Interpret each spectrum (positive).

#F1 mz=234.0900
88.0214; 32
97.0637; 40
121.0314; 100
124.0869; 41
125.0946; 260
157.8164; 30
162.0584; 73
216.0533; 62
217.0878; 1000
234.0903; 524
Formula candidates: C8H16N3O3S+ (score 0.65, explains 86%). The first would be C8H15N3O3S as [M+H]+. If C8H16N3O3S+: peaks explained: 162.0584 C6H12NO2S+, 124.0869 C6H10N3+, 121.0314 C4H9O2S+. RT = 9.6 min

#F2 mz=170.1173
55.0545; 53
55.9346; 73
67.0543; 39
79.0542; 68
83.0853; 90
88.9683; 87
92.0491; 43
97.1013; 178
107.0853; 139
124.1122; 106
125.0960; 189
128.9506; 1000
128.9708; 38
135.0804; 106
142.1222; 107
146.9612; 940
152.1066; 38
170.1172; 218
Ion formula C9H16NO2+; adduct and structure open. RT = 9.6 min

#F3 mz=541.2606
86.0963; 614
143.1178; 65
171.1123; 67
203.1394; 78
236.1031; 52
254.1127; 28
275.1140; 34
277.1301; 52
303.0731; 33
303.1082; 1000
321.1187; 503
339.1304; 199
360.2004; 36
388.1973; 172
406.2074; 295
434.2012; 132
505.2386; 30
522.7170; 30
Fragments with one fitting formula: 171.1123 C8H15N2O2+, 143.1178 C7H15N2O+, 86.0963 C5H12N+. Formula candidates: C23H37N6O9+ (score 0.09, explains 98%). RT = 9.7 min

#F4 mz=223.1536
59.0494; 1000 = C3H7O+ (loss of C7H16O4)
103.0752; 669 = C5H11O2+ (piece *CCOCCOC)
129.9164; 80
164.2078; 74
182.0170; 106
199.9959; 161
[M+H]+ of C10H22O5, probably Tetraglyme, COCCOCCOCCOCCOC. RT = 9.7 min.
Chance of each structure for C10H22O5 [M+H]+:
Tetraglyme, COCCOCCOCCOCCOC 84%
other 16%

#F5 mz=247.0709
70.9304; 26
87.9045; 35
130.0650; 207 = C9H8N+ (loss of C3H3NO4)
132.0442; 90 = C8H6NO+ (loss of C4H5NO3)
151.0619; 41
156.0436; 56 = C10H6NO+ (loss of C2H5NO3)
157.0757; 82 = C10H9N2+ (loss of C2H2O4)
158.0599; 1000 = C10H8NO+ (loss of C2H3NO3)
160.1105; 34
165.0770; 67
173.0708; 441 = C10H9N2O+ (loss of C2H2O3)
174.0550; 326 = C10H8NO2+ (loss of C2H3NO2)
175.0866; 148 = C10H11N2O+ (loss of C2O3)
185.0707; 56 = C11H9N2O+ (loss of CH2O3)
201.0521; 695
202.0497; 876 = C11H8NO3+ (loss of CH3NO)
219.0760; 144 = C11H11N2O3+ (loss of CO)
229.0608; 45 = C12H9N2O3+ (loss of H2O)
C12H11N2O4+; most likely C12H10N2O4 as [M+H]+. No structure assigned. RT = 9.7 min.
Chance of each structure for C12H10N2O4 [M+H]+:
O=C1NC2(C(=O)O)CCC(=O)N2c2ccccc21 15%
other 85%

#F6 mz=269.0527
60.9999; 17
72.9428; 18
109.9522; 19
168.0419; 329 = C9H7NNaO+ (loss of C3H3NO3)
186.0523; 25 = C9H9NNaO2+ (loss of C3HNO2)
214.7979; 22
225.0626; 150 = C11H10N2NaO2+ (loss of CO2)
269.0529; 1000 = C12H10N2NaO4+ precursor
Ion formula probably C12H10N2NaO4+. RT = 9.7 min

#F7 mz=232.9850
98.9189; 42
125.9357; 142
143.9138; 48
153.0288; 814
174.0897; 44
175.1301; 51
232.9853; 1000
Mass differences fit SO3 to 153.0288. Fragments with one fitting formula: 153.0288 C6H5N2O3+. RT = 9.9 min

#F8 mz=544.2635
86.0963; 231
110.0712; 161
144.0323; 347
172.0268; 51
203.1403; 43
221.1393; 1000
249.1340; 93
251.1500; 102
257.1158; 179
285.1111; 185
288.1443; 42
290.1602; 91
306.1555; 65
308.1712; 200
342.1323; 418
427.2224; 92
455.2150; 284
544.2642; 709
Fragments with one fitting formula: 110.0712 C5H8N3+, 86.0963 C5H12N+. RT = 10.2 min

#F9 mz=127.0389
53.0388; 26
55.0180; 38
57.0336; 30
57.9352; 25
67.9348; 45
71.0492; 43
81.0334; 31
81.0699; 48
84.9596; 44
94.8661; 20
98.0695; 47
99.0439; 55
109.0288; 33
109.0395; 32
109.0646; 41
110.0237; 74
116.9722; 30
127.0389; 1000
Ion formula C6H7O3+; adduct and structure open. RT = 10.4 min

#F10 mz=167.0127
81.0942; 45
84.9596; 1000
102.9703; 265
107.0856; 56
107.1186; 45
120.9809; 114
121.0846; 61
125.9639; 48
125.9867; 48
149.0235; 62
Reads as inorganic or metal-containing ion. This scan alone may not settle the call. RT = 10.4 min

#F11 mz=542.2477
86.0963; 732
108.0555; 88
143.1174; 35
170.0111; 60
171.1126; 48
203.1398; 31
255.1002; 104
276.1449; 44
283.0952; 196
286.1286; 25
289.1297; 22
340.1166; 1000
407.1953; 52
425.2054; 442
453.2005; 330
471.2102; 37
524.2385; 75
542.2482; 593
Fragments with one fitting formula: 108.0555 C5H6N3+, 86.0963 C5H12N+. Formula candidates: C28H36N3O8+ (score 0.11, explains 90%). RT = 10.5 min

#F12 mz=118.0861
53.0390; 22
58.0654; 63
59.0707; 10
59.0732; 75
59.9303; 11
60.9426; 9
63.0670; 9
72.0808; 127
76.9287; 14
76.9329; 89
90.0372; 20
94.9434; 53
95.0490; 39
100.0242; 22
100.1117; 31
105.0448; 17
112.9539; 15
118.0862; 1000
Ion formula C5H12NO2+; adduct and structure open. RT = 10.5 min

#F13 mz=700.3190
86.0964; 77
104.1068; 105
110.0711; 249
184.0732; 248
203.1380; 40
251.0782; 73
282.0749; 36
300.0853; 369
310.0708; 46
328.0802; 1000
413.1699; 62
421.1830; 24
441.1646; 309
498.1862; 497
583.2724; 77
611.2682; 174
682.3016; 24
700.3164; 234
Fragments with one fitting formula: 110.0711 C5H8N3+, 104.1068 C5H14NO+, 86.0964 C5H12N+. RT = 10.5 min

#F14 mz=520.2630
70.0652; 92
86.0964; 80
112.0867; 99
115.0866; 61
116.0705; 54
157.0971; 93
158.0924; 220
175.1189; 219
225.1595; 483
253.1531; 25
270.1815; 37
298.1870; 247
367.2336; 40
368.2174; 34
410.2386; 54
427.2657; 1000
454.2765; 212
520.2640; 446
Fragments with one fitting formula: 158.0924 C6H12N3O2+, 157.0971 C7H13N2O2+, 116.0705 C5H10NO2+, 115.0866 C5H11N2O+, 112.0867 C5H10N3+, 86.0964 C5H12N+, 70.0652 C4H8N+. RT = 10.8 min

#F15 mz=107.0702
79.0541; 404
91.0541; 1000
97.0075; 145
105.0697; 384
C4H11O3+; most likely C4H10O3 as [M+H]+. No structure assigned. Much of the strong signal is not assigned to this ion. RT = 11.2 min

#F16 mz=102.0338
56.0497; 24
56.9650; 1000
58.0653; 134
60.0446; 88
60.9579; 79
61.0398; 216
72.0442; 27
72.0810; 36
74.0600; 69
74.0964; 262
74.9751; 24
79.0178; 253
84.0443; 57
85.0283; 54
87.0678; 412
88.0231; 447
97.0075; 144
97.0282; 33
No confident match or formula. RT = 11.2 min

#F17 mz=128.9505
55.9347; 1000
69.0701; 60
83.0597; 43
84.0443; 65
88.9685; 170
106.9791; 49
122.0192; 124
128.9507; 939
Reads as inorganic or metal-containing ion. RT = 11.2 min

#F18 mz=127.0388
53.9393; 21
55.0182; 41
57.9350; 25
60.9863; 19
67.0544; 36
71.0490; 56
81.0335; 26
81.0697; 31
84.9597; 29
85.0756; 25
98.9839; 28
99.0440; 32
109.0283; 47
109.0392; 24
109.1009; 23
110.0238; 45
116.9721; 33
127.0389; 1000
Ion formula C6H7O3+; adduct and structure open. RT = 11.7 min

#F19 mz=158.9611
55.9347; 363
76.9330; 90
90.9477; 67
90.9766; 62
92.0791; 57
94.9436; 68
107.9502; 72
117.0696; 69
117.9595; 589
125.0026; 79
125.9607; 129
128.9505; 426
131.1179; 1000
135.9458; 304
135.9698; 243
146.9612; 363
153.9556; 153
Reads as inorganic or metal-containing ion. RT = 11.7 min

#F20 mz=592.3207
86.0963; 169 = C5H12N+
104.1069; 532 = C5H14NO+
146.9818; 21
184.0728; 25
353.2294; 39
409.2554; 590 = C21H38NaO6+ (loss of C5H14NO4P)
533.2480; 1000 = C23H43NaO10P+ (loss of C3H9N)
592.3213; 259 = C26H52NNaO10P+ precursor
C26H52NNaO10P+; most likely C26H52NO10P as [M+Na]+. No structure assigned. RT = 11.7 min

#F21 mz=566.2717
67.0543; 336 = C5H7+
79.0541; 254 = C6H7+
81.0698; 341 = C6H9+
91.0540; 202 = C7H7+
93.0697; 254 = C7H9+
95.0490; 310 = C6H7O+
95.0855; 356 = C7H11+
98.9840; 250 = H4O4P+
99.0804; 198 = C6H11O+
107.0492; 398 = C7H7O+
111.0439; 346 = C6H7O2+
121.0648; 538 = C8H9O+
129.0545; 1000 = C6H9O3+
139.0753; 248 = C8H11O2+
151.1117; 482 = C10H15O+
163.0754; 359 = C10H11O2+
165.1274; 472 = C11H17O+
198.0524; 233 = C5H13NO5P+
Tentatively 2-(prostaglandin G2)-glycero-3-phosphoethanolamine, CCCCCC(C=CC1C2CC(OO2)C1CC=CCCCC(=O)OC(CO)COP(=O)(O)OCCN)OO or a related isomer (C25H44NO11P, [M+H]+). Class: Fatty Acyls. RT = 11.9 min.
Chance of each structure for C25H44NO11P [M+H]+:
2-(prostaglandin G2)-glycero-3-phosphoethanolamine, CCCCCC(C=CC1C2CC(OO2)C1CC=CCCCC(=O)OC(CO)COP(=O)(O)OCCN)OO 40%
CCCCCC(O)C=CC1C2CC(OO2)C1CC1OC1CCCC(=O)OC(CO)COP(=O)(O)OCCN (in silico) 3%
other 57%

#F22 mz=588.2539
104.1069; 78 = C5H14NO+
184.0732; 587
373.1980; 54
391.2085; 78
447.2346; 1000 = C23H36NaO7+ (loss of C2H8NO4P)
465.2461; 320
527.1999; 45 = C23H37NaO10P+ (loss of C2H7NO)
545.2120; 585 = C23H39NaO11P+ (loss of C2H5N)
570.2933; 54
588.2523; 570 = C25H44NNaO11P+ precursor
Ion formula probably C25H44NNaO11P+. This ion alone may not settle the call. RT = 12.0 min

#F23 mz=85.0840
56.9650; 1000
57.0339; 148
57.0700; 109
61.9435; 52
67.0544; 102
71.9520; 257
Ion formula probably C5H10N+. The selected precursor is its M+1 isotope peak. RT = 12.1 min

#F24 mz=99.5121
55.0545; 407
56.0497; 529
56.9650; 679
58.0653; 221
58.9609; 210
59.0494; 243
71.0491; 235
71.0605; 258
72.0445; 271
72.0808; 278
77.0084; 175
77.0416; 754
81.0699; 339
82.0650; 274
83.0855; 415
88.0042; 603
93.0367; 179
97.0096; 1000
Unknown. RT = 12.1 min

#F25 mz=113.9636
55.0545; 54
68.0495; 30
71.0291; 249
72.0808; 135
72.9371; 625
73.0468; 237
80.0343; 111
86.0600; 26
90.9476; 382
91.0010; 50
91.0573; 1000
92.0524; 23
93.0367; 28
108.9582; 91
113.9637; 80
Unknown. RT = 12.4 min

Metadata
Species: Homo sapiens
Preparation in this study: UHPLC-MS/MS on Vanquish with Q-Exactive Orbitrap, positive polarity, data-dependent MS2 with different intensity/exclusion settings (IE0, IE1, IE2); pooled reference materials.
Material: plasma
Method: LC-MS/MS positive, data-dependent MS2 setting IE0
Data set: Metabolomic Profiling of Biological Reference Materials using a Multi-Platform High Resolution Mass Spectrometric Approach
